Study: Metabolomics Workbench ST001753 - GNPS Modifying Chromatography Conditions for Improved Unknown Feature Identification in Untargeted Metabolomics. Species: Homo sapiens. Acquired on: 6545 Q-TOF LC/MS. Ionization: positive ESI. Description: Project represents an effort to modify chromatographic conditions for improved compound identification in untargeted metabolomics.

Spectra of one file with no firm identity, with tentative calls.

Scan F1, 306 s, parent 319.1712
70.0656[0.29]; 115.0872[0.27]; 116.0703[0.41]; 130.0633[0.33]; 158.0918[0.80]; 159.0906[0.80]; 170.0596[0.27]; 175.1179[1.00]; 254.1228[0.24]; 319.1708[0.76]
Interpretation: Low-mass fragments fit 116.0703 C5H10NO2+, 115.0872 C5H11N2O+, 70.0656 C4H8N+.

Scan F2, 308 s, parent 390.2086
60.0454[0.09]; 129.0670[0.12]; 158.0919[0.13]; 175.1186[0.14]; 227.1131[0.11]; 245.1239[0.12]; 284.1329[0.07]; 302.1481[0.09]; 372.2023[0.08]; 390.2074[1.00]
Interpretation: Low-mass fragments fit 60.0454 C2H6NO+.

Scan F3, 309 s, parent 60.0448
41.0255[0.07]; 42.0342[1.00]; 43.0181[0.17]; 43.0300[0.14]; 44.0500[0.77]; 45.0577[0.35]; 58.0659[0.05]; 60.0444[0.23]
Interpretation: Composition C2H6NO+; not identified further.

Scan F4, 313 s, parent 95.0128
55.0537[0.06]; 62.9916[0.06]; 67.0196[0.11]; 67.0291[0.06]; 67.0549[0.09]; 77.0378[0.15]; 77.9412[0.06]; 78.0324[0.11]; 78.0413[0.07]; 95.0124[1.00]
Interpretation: Ion formula probably C5H3O2+.

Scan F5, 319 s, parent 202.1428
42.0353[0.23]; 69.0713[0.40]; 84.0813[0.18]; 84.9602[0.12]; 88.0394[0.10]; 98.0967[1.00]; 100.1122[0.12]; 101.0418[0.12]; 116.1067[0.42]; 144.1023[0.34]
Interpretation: Ion C10H20NO3+, likely [M+H]+ of C10H19NO3; structure open.
Peak assignments: 144.1023 C7H14NO2+; 116.1067 C6H14NO+; 100.1122 C6H14N+; 98.0967 C6H12N+; 88.0394 C3H6NO2+; 84.0813 C5H10N+

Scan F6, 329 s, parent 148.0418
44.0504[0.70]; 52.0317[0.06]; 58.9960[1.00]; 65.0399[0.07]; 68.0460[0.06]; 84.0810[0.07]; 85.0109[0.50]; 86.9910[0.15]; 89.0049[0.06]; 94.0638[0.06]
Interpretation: [M+H]+ of C5H9NO2S; best candidate, uncertain: 2-methyl-1,3-thiazolidine-4-carboxylic acid, CC1NC(C(=O)O)CS1. Class: Carboxylic acids and derivatives.
Peak assignments: 89.0049 C3H5OS+; 86.9910 C3H3OS+; 85.0109 C4H5S+; 84.0810 C5H10N+; 58.9960 C2H3S+; 44.0504 C2H6N+
Chance of each structure for C5H9NO2S [M+H]+: 2-methyl-1,3-thiazolidine-4-carboxylic acid, CC1NC(C(=O)O)CS1 0.58; not listed 0.42

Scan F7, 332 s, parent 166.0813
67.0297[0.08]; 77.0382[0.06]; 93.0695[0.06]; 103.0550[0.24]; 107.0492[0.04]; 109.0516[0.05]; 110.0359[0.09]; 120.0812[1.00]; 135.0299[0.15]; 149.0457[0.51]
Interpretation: Low-mass fragments fit 93.0695 C7H9+.

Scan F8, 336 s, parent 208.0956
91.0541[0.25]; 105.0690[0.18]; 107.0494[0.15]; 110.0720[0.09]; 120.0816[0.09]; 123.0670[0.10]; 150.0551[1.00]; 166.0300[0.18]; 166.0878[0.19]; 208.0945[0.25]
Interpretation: Ion formula probably C11H14NO3+. This spectrum alone may not be enough to confirm it.
Peak assignments: 208.0945 C11H14NO3+ precursor; 150.0551 C8H8NO2+; 120.0816 C8H10N+; 107.0494 C7H7O+; 105.0690 C8H9+; 91.0541 C7H7+

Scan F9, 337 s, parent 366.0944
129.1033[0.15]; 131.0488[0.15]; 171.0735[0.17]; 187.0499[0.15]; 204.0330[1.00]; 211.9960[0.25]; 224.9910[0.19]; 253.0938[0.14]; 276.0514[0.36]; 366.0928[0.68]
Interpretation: Not annotated.

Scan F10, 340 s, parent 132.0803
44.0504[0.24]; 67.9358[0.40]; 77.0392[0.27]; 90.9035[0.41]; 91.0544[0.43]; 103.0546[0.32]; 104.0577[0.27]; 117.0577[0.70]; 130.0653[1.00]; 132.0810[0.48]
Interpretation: Composition C9H10N+; not identified further.
Peak assignments: 132.0810 C9H10N+ precursor; 117.0577 C8H7N+•; 103.0546 C8H7+; 91.0544 C7H7+; 77.0392 C6H5+; 44.0504 C2H6N+

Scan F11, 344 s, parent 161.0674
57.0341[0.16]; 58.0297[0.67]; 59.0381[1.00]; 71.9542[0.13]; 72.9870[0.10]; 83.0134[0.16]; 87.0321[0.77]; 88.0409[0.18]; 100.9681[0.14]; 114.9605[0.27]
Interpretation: Low-mass fragments fit 58.0297 C2H4NO+, 57.0341 C3H5O+.

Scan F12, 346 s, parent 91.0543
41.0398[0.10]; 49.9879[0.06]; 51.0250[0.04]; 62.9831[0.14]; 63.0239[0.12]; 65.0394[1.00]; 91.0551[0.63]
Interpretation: Ion formula probably C7H7+. This spectrum alone may not be enough to confirm it.
Peak assignments: 91.0551 C7H7+ precursor; 65.0394 C5H5+; 63.0239 C5H3+

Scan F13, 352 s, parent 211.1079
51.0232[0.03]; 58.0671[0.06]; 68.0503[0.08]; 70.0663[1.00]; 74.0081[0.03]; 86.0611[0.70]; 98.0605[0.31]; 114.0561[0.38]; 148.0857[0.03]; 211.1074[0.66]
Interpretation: Low-mass fragments fit 98.0605 C5H8NO+, 86.0611 C4H8NO+, 68.0503 C4H6N+.

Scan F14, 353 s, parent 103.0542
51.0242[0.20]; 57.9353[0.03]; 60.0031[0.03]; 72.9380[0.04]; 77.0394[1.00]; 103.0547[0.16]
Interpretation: Tentative formulas, best first: C8H7+ (score 0.96, explains 42%). Low-mass fragments fit 77.0394 C6H5+.

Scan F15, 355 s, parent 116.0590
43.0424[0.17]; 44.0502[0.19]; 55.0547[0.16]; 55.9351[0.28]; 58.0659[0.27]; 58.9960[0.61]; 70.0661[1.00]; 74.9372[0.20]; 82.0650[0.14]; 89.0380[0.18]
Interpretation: Low-mass fragments fit 70.0661 C4H8N+, 58.0659 C3H8N+, 55.0547 C4H7+, 44.0502 C2H6N+.

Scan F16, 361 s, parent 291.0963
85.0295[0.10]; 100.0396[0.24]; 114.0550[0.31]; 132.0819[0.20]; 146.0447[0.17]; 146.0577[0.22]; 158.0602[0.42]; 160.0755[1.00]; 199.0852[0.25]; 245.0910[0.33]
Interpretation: Ion C14H15N2O5+, likely [M+H]+ of C14H14N2O5; structure open.
Peak assignments: 245.0910 C13H13N2O3+; 199.0852 C12H11N2O+; 160.0755 C10H10NO+; 158.0602 C10H8NO+; 146.0447 C5H8NO4+; 114.0550 C5H8NO2+; 100.0396 C4H6NO2+; 85.0295 C4H5O2+
Chance of each structure for C14H14N2O5 [M+H]+: CC1(C(=O)O)NC(C(=O)O)CC12C(=O)Nc1ccccc12 (in silico) 0.13; not listed 0.87

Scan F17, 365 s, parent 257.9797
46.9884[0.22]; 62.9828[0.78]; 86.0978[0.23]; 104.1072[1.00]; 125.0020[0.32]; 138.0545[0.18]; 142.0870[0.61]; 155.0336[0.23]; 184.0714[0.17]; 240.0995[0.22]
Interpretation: Not annotated.

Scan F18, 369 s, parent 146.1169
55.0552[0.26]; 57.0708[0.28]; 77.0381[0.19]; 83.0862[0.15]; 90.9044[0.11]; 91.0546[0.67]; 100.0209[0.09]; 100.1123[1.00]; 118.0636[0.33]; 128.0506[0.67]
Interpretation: Ion formula probably C7H16NO2+. Class: Carboxylic acids and derivatives.
Peak assignments: 100.1123 C6H14N+; 83.0862 C6H11+; 77.0381 C6H5+; 57.0708 C4H9+; 55.0552 C4H7+

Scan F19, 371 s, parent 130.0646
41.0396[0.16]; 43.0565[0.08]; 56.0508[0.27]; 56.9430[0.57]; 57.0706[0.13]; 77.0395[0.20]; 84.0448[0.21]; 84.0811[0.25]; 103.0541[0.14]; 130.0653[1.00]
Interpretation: Ion formula probably C9H8N+.

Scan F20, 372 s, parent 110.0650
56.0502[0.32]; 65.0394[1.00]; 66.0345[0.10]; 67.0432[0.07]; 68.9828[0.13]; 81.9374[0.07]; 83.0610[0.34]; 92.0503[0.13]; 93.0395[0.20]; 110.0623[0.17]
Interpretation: Mass differences fit NH3 to 93.0395.

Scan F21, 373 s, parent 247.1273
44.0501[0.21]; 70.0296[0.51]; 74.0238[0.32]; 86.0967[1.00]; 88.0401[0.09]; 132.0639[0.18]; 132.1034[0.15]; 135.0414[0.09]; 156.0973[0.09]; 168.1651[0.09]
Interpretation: Ion C10H19N2O5+, likely [M+H]+ of C10H18N2O5; structure open. This scan alone may not settle the call.
Peak assignments: 88.0401 C3H6NO2+; 86.0967 C5H12N+; 74.0238 C2H4NO2+; 70.0296 C3H4NO+; 44.0501 C2H6N+
Chance of each structure for C10H18N2O5 [M+H]+: beta-Aspartylleucine, CC(C)CC(NC(=O)CC(N)C(=O)O)C(=O)O 0.36; not listed 0.64

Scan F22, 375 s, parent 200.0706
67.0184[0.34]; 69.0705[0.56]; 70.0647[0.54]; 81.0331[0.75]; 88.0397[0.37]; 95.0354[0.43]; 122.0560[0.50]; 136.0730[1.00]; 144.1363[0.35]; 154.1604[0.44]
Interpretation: Ion formula probably C12H10NO2+. This scan alone may not settle the call. Much of the strong signal is not assigned to this ion.

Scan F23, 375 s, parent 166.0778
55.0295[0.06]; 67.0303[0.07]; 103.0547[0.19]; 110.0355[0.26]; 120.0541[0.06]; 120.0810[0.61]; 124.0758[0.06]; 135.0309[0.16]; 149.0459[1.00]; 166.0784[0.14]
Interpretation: Low-mass fragments fit 103.0547 C8H7+.

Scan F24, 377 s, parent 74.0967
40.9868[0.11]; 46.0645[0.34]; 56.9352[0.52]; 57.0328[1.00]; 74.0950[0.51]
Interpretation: Ion C4H12N+, likely [M+H]+ of C4H11N; structure open.

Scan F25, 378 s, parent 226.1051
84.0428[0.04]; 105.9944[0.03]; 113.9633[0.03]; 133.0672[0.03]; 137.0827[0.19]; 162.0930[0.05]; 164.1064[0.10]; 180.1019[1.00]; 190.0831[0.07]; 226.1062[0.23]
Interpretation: Ion C11H16NO4+, likely [M+H]+ of C11H15NO4; structure open. Class: Carboxylic acids and derivatives.
Peak assignments: 226.1062 C11H16NO4+ precursor; 180.1019 C10H14NO2+; 164.1064 C10H14NO+; 137.0827 C8H11NO+•

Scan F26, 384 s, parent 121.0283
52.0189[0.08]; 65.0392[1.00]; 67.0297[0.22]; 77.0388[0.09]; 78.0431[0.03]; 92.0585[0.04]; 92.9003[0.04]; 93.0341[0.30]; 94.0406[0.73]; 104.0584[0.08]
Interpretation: Composition C7H5O2+; not identified further.
Peak assignments: 93.0341 C6H5O+; 77.0388 C6H5+; 65.0392 C5H5+
Chance of each structure: Salicylic acid, O=C(O)c1ccccc1O as [M+H-H2O]+ 0.30; cyclopenta[b]furan-4-one, O=C1C=Cc2occc21 as [M+H]+ 0.09; 8-oxabicyclo[3.2.1]octa-1(7),3,5-trien-2-one, O=c1ccc2ccc1o2 as [M+H]+ 0.06; O=C1C=Cc2cocc21 as [M+H]+ (in silico) 0.04; not listed 0.51

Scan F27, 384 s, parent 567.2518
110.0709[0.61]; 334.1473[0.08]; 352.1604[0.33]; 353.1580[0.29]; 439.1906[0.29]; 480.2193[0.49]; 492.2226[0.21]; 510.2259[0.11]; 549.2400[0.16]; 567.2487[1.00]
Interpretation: Mass differences fit H2O to 549.2400.

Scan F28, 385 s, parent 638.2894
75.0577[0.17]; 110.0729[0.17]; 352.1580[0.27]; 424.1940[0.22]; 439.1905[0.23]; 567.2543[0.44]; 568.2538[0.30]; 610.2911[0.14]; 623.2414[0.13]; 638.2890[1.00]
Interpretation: Mass differences fit CO to 610.2911.

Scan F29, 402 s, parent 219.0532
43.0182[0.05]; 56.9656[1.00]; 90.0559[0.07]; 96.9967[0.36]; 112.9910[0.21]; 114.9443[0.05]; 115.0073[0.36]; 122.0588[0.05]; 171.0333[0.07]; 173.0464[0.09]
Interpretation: Reads as calcium adduct ion (CaC7H15O5+).

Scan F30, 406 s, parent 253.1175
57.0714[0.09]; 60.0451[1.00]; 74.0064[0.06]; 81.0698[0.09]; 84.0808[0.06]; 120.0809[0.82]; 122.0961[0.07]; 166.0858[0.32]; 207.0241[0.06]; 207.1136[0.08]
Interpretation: [M+H]+ of C12H16N2O4; probably Ser-phe, NC(CO)C(=O)NC(Cc1ccccc1)C(=O)O or a near isomer. Class: Carboxylic acids and derivatives.
Peak assignments: 207.1136 C11H15N2O2+; 166.0858 C9H12NO2+; 122.0961 C8H12N+; 120.0809 C8H10N+; 84.0808 C5H10N+; 81.0698 C6H9+; 60.0451 C2H6NO+
Chance of each structure for C12H16N2O4 [M+H]+: Ser-phe, NC(CO)C(=O)NC(Cc1ccccc1)C(=O)O 0.88; not listed 0.12

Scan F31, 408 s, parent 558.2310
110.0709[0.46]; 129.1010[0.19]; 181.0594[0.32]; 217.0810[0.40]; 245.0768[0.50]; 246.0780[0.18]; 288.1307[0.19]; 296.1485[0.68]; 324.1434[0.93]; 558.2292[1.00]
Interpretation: Ion formula probably C25H32N7O8+. Class: Polypeptides.
Peak assignments: 558.2292 C25H32N7O8+ precursor; 288.1307 C10H18N5O5+; 181.0594 C8H9N2O3+; 129.1010 C6H13N2O+; 110.0709 C5H8N3+

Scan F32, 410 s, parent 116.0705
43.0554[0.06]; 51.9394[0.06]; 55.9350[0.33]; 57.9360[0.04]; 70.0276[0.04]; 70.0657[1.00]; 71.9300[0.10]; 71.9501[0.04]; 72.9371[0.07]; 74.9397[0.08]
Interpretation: [M+H]+ of C5H9NO2; a weak lead is Proline, O=C(O)C1CCCN1 or something close to it. Class: Carboxylic acids and derivatives.
Peak assignments: 70.0657 C4H8N+; 70.0276 C3H4NO+; 43.0554 C3H7+
Chance of each structure for C5H9NO2 [M+H]+: Proline, O=C(O)C1CCCN1 0.39; not listed 0.61

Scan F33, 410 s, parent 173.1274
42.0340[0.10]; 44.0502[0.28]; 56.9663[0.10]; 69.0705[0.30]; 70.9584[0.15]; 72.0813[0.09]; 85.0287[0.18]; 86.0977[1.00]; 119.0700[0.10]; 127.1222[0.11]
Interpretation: Ion formula probably C8H17N2O2+. This spectrum alone may not be enough to confirm it.

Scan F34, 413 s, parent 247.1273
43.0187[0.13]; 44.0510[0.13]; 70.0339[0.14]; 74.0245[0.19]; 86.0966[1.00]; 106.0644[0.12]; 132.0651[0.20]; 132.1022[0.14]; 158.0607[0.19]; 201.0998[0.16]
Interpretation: Tentative formulas, best first: C10H19N2O5+ (score 0.15, explains 78%). Low-mass fragments fit 132.0651 C5H10NO3+, 86.0966 C5H12N+, 43.0187 C2H3O+.
